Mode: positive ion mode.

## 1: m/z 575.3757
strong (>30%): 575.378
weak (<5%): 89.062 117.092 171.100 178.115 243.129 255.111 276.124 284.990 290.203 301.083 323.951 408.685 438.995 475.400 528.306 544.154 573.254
Tentative composition C28H56NaO10+. A better scan would help confirm this. Retention time: 6.1 min.

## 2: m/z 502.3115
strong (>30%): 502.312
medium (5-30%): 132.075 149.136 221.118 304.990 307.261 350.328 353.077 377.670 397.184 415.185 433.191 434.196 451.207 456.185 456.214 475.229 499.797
Tentative composition C27H45NNaO6+. A better scan would help confirm this. Retention time: 5.9 min.

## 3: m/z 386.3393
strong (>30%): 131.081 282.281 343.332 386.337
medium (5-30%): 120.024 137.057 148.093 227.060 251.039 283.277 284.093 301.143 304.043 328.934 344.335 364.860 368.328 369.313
Mass differences fit NH3 to 369.313, HNCO to 343.332. Fragments with one fitting formula: 131.081 C5H11N2O2+. Retention time: 6.2 min.

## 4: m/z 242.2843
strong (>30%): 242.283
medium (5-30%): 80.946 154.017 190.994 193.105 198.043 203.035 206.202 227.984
Composition C16H36N+; not identified further. Retention time: 5.9 min.

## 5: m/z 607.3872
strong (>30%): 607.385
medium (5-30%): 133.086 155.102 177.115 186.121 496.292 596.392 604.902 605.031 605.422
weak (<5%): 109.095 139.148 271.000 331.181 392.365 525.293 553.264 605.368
Fragments with one fitting formula: 139.148 C10H19+, 133.086 C6H13O3+. Commonly read as 133.086 (polyethylene glycol unit), though other structures fit. Retention time: 6.2 min.

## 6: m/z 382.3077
strong (>30%): 144.076 [C5H10N3O2+] 382.304 [C21H40N3O3+ (precursor)]
medium (5-30%): 124.118 127.051 [C5H7N2O2+] 128.050 [C9H6N+] 131.077 145.069 203.108 282.297 283.963 313.176 341.213 342.208 351.024 359.226 361.217 365.281 [C21H37N2O3+ (loss of NH3)] 368.999
Tentative composition C21H40N3O3+. A better scan would help confirm this. Confidence 0.79. Retention time: 6.0 min.

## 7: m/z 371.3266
strong (>30%): 115.086 [C5H11N2O+] 282.278 [C18H36NO+ (loss of C3H7NO2)] 283.264 371.327 [C21H43N2O3+ (precursor)]
medium (5-30%): 116.071 [C5H10NO2+] 133.098 [C5H13N2O2+] 310.312 326.307 327.310 343.330 [C20H43N2O2+ (loss of CO)] 353.320 354.320
weak (<5%): 105.106 271.115 282.240 323.154 342.210 344.346
Tentative composition C21H43N2O3+. A better scan would help confirm this. Confidence 0.81. Retention time: 6.3 min.

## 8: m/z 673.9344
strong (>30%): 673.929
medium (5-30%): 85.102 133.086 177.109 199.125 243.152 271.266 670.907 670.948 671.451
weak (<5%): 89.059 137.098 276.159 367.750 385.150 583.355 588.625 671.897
Fragments with one fitting formula: 133.086 C6H13O3+, 89.059 C4H9O2+. Commonly read as 133.086 (polyethylene glycol unit), 89.059 (polyethylene glycol unit), though other structures fit. Retention time: 6.2 min.

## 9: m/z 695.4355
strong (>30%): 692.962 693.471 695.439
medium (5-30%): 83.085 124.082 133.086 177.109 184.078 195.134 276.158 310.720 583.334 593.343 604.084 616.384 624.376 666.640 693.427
Fragments with one fitting formula: 133.086 C6H13O3+, 83.085 C6H11+. Commonly read as 133.086 (polyethylene glycol unit), though other structures fit. Retention time: 6.2 min.

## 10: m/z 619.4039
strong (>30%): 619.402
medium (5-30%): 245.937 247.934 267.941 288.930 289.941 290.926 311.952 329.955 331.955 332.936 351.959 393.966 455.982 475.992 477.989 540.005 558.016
Tentative composition C30H60NaO11+. A better scan would help confirm this. Some main peaks are unassigned, so the spectrum may be mixed. Retention time: 6.1 min.

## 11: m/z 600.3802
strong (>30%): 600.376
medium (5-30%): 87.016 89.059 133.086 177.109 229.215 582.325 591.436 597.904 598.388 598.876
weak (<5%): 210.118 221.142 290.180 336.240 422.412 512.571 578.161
Fragments with one fitting formula: 133.086 C6H13O3+, 89.059 C4H9O2+. Commonly read as 133.086 (polyethylene glycol unit), 89.059 (polyethylene glycol unit), though other structures fit. Retention time: 6.0 min.

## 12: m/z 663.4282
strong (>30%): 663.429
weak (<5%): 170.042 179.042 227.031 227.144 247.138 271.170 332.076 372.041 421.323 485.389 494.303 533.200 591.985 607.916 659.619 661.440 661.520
Tentative composition C32H64NaO12+. This ion alone may not settle the call. Retention time: 6.1 min.

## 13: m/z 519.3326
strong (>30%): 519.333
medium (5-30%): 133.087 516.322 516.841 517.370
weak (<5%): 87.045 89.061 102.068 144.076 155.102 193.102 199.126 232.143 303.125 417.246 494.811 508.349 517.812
Fragments with one fitting formula: 144.076 C5H10N3O2+. Retention time: 6.3 min.

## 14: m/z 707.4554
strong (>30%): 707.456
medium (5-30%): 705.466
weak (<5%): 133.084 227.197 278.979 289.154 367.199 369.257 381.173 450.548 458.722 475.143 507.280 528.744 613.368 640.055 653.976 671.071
Tentative composition C34H68NaO13+. A better scan would help confirm this. Retention time: 6.1 min.

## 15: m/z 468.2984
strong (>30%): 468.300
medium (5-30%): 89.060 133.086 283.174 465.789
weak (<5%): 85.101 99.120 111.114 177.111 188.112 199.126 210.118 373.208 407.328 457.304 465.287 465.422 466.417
Fragments with one fitting formula: 133.086 C6H13O3+, 89.060 C4H9O2+, 85.101 C6H13+. Commonly read as 133.086 (polyethylene glycol unit), 89.060 (polyethylene glycol unit), though other structures fit. Retention time: 6.3 min.

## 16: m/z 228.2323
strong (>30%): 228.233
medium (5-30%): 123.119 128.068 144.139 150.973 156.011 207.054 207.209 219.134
Tentative composition C14H30NO+. Retention time: 6.2 min.

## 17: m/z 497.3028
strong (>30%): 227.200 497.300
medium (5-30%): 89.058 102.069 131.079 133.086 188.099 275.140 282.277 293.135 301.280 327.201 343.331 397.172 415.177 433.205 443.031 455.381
Fragments with one fitting formula: 133.086 C6H13O3+. Commonly read as 133.086 (polyethylene glycol unit), though other structures fit. Retention time: 6.1 min.

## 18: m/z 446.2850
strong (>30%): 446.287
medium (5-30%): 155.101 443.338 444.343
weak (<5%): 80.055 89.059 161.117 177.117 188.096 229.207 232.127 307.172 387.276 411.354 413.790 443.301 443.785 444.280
Fragments with one fitting formula: 161.117 C8H17O3+, 89.059 C4H9O2+. Commonly read as 89.059 (polyethylene glycol unit), though other structures fit. Retention time: 6.3 min.

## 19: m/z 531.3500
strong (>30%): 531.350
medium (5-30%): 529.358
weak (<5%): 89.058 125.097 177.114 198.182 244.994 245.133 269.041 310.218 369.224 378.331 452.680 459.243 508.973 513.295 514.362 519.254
Tentative composition C26H52NaO9+. This ion alone may not settle the call. Retention time: 6.1 min.

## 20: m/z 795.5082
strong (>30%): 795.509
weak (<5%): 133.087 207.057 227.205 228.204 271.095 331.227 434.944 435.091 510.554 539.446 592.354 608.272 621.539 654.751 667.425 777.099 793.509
Composition C38H76NaO15+; not identified further. This ion alone may not settle the call. Retention time: 6.1 min.

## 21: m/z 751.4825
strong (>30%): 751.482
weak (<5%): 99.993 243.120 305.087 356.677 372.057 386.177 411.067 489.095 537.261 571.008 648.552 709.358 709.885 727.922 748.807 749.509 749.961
Tentative composition C36H72NaO14+. A better scan would help confirm this. Retention time: 6.1 min.

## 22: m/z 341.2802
strong (>30%): 131.081 [C5H11N2O2+] 341.281 [C19H37N2O3+ (precursor)]
medium (5-30%): 84.959 105.067 114.057 132.082 150.138 151.081 185.060 187.079 195.028 199.036 211.200 254.227 290.264 310.201 321.049 324.059
Tentative composition C19H37N2O3+. Confidence 0.80. Retention time: 6.0 min.

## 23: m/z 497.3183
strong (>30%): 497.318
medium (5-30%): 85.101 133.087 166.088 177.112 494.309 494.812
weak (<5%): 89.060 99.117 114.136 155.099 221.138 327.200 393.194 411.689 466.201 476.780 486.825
Fragments with one fitting formula: 99.117 C7H15+, 89.060 C4H9O2+, 85.101 C6H13+. Commonly read as 89.060 (polyethylene glycol unit), though other structures fit. Retention time: 6.3 min.

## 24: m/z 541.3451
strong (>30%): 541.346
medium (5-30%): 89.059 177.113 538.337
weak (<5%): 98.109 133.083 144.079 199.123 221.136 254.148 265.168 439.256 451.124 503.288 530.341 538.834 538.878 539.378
Fragments with one fitting formula: 89.059 C4H9O2+. Commonly read as 89.059 (polyethylene glycol unit), though other structures fit. Retention time: 6.3 min.

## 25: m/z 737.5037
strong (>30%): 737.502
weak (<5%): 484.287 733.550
Tentative composition C36H74NaO13+. A better scan would help confirm this. Retention time: 6.4 min.
